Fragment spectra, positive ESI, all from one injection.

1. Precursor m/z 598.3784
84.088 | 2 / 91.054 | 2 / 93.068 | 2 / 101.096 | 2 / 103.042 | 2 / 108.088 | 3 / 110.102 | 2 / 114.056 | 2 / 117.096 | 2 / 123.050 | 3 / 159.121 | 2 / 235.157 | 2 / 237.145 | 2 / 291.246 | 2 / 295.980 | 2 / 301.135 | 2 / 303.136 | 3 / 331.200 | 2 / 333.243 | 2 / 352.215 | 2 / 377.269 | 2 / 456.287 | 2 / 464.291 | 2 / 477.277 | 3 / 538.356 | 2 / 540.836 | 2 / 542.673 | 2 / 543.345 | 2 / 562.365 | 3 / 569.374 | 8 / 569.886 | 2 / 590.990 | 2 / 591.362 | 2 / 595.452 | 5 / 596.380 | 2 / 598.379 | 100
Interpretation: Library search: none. No confident formula. Neutral losses: C2H4O2 to 538.356. By mass alone: 91.054 C7H7+. It comes off at 451 s.

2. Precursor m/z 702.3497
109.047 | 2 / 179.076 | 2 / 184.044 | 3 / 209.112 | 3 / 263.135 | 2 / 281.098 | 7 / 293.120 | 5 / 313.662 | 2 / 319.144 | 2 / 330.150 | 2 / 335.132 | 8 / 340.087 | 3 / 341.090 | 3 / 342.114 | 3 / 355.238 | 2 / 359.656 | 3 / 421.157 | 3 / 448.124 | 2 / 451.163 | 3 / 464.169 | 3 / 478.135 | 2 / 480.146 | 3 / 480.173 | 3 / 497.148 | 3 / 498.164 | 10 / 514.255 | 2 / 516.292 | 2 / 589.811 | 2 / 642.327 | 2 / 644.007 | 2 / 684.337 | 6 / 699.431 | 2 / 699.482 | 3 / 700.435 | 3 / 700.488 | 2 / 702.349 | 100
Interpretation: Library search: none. No confident formula. Neutral losses: H2O to 684.337, C2H4O2 to 642.327. It comes off at 374 s.

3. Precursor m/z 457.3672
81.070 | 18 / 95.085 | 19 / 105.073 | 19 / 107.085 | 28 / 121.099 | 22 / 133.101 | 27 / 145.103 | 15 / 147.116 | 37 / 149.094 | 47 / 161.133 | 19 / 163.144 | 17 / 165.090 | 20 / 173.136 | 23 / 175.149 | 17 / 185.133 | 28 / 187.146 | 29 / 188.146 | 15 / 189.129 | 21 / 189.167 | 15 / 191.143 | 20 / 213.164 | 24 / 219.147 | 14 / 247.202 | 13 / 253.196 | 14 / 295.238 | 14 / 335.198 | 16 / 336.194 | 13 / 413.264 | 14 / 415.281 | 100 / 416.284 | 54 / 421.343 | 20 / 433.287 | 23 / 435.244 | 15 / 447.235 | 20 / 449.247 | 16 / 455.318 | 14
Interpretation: The ion is C30H49O3+. Some main peaks are unassigned, so the spectrum may be mixed. It comes off at 367 s.

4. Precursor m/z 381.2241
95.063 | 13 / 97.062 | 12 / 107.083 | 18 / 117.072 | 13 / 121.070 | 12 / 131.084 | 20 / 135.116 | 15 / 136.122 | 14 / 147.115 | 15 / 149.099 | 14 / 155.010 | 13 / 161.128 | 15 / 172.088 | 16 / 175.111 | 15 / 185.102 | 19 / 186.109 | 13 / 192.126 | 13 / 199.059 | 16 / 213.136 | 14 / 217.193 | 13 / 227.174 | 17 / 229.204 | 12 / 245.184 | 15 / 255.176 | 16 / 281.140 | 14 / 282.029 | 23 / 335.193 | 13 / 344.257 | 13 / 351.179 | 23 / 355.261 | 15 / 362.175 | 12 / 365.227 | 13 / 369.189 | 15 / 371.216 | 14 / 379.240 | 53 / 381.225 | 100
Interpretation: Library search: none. No confident formula. By mass alone: 135.116 C10H15+. It comes off at 333 s.

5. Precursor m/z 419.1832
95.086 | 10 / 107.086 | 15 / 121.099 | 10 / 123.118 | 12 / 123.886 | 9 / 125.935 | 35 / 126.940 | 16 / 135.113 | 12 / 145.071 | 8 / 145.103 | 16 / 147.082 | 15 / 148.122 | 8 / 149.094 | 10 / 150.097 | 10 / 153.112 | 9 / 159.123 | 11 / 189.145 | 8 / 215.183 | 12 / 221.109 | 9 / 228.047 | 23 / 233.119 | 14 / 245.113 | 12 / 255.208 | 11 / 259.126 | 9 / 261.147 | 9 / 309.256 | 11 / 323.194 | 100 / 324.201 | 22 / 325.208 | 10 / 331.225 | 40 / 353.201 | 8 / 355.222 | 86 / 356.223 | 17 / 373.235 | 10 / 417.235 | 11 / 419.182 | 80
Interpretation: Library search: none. No confident formula. By mass alone: 159.123 C6H15N4O+, 107.086 C8H11+, 95.086 C7H11+. It comes off at 345 s.

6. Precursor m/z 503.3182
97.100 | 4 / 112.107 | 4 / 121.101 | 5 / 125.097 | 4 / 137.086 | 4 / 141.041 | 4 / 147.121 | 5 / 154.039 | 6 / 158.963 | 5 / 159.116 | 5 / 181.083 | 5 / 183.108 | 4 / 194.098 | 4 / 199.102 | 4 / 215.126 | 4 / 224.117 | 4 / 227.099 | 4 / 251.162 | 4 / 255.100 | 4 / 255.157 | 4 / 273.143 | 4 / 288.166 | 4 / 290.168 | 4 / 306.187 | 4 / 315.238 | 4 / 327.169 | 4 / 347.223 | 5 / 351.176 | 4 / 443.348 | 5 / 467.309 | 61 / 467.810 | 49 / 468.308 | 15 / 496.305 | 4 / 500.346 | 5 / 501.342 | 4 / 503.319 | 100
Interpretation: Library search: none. No confident formula. By mass alone: 125.097 C8H13O+, 121.101 C9H13+. It comes off at 435 s.

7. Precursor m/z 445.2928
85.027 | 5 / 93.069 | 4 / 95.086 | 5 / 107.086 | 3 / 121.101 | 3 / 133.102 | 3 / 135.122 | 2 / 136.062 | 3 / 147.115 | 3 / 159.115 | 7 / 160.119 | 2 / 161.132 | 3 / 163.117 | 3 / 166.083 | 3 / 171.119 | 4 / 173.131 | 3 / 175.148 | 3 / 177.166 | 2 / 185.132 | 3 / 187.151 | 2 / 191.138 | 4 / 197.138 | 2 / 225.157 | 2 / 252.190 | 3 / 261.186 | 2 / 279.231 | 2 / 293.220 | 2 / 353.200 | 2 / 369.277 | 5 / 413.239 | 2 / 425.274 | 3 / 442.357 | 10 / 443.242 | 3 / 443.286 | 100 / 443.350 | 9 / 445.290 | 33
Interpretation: The ion is C25H42NaO5+. Some main peaks are unassigned, so the spectrum may be mixed. It comes off at 336 s.

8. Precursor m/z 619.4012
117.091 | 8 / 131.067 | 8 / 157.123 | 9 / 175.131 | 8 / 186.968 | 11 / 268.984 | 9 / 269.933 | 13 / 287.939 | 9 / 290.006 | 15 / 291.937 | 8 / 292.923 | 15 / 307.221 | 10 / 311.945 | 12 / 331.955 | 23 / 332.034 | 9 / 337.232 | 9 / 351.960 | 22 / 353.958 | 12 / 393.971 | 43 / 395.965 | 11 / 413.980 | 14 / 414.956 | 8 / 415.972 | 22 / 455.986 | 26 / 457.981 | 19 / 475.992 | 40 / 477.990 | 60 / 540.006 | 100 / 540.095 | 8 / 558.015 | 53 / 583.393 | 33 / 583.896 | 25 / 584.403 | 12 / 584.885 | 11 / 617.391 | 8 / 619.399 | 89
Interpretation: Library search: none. No confident formula. By mass alone: 157.123 C9H17O2+, 117.091 C6H13O2+. It comes off at 491 s.

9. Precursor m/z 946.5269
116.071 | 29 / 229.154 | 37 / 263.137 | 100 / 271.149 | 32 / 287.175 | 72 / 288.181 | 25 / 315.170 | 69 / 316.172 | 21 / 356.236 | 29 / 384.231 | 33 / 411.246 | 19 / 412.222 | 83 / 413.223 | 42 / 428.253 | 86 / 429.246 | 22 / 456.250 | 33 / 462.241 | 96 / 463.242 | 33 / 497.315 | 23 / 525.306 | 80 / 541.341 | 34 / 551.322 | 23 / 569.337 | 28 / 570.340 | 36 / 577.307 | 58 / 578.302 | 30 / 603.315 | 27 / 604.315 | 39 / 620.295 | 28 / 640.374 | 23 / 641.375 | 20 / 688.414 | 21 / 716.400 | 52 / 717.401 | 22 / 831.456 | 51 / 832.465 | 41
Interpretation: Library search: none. No confident formula. By mass alone: 116.071 C5H10NO2+. It comes off at 372 s.

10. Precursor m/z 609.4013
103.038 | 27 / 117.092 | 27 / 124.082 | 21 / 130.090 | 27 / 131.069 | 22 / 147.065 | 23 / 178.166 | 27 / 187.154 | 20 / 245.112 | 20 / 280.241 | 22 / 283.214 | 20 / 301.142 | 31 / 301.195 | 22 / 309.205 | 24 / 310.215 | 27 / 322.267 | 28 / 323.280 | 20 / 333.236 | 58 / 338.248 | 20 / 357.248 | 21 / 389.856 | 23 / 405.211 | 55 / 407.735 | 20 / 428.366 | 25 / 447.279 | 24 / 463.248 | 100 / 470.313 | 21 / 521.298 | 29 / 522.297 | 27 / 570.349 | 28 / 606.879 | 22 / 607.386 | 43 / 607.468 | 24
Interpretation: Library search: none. No confident formula. By mass alone: 117.092 C6H13O2+, 103.038 C4H7O3+. It comes off at 448 s.

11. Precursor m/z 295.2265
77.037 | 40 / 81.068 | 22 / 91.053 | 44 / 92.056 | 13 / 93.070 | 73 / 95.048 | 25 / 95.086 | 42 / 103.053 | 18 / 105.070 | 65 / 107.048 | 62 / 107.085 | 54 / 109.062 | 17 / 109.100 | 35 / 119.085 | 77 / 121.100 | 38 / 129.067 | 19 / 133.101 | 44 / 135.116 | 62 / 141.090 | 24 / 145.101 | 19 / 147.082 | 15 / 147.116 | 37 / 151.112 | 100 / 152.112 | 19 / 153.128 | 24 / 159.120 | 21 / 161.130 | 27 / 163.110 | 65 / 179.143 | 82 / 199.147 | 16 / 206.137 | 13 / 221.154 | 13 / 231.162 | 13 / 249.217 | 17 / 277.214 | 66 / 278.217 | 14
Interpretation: Tentatively the lipid FA 18:3;O (C18H30O3, [M+H]+). Confidence 0.60. It comes off at 405 s.
Annotated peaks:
  277.214 C18H29O2+ (loss of H2O)
  221.154 C14H21O2+ (loss of C4H10O)
  199.147 C15H19+ (loss of C3H12O3)
  179.143 C12H19O+
  153.128 C10H17O+
  151.112 C10H15O+
  147.116 C11H15+
  145.101 C11H13+
  141.090 C8H13O2+
  135.116 C10H15+
  133.101 C10H13+
  121.100 C9H13+
  119.085 C9H11+
  109.100 C8H13+
  107.085 C8H11+
  107.048 C7H7O+
  105.070 C8H9+
  103.053 C8H7+
  95.086 C7H11+
  95.048 C6H7O+
  93.070 C7H9+
  91.053 C7H7+
  77.037 C6H5+

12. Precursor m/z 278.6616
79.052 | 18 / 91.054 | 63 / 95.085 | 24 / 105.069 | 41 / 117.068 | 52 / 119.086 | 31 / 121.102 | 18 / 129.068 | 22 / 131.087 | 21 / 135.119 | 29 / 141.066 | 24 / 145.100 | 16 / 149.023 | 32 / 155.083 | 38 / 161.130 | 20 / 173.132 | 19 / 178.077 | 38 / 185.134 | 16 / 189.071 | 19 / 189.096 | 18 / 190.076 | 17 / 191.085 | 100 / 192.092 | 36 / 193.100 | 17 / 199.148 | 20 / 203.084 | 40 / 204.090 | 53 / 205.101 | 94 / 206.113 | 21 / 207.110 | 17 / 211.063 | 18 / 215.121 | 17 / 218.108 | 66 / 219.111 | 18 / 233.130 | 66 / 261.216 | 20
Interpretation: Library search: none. No confident formula. It comes off at 336 s.

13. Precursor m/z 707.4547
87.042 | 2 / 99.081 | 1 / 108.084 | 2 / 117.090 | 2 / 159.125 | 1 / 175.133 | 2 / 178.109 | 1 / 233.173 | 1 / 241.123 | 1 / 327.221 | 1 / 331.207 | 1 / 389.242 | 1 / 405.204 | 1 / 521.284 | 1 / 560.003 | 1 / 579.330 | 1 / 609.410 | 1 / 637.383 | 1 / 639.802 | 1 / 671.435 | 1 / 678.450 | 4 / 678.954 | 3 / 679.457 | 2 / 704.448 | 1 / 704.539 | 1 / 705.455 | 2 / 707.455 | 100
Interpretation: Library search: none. No confident formula. Neutral losses: CO to 679.457, 2 H2O to 671.435. It comes off at 486 s.

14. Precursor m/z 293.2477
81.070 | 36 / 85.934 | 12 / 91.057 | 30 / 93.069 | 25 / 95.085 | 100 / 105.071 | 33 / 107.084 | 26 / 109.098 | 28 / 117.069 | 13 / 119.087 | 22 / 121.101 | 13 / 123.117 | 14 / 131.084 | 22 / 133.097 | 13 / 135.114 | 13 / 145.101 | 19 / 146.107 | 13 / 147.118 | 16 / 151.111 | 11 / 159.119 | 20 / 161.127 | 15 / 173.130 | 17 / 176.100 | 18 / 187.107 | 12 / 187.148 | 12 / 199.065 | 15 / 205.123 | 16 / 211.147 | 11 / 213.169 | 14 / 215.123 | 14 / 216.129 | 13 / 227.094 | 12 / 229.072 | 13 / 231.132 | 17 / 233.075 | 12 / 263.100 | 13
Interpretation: The ion is C19H33O2+. Some main peaks are unassigned, so the spectrum may be mixed. It comes off at 345 s.

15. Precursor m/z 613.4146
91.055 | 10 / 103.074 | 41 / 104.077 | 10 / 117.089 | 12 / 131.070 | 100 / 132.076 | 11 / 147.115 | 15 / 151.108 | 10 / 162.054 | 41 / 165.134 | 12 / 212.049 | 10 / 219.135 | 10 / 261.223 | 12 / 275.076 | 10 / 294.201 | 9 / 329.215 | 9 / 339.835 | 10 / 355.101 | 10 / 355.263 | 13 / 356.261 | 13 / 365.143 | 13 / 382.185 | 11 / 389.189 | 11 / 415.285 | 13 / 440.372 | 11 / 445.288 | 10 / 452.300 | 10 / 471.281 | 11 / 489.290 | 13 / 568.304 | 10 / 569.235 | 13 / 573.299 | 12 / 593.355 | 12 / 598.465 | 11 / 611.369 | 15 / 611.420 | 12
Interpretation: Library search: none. No confident formula. By mass alone: 91.055 C7H7+. It comes off at 341 s.

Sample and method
Source: Mus musculus
MS platform: maXis
Study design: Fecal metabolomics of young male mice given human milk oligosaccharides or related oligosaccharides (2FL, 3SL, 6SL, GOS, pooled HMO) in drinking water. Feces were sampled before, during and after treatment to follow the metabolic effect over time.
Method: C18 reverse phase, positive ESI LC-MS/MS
Treatment stage: Treatment
Material: feces
Time: day of treatment: d2
Treatment: 6SL in drinking water
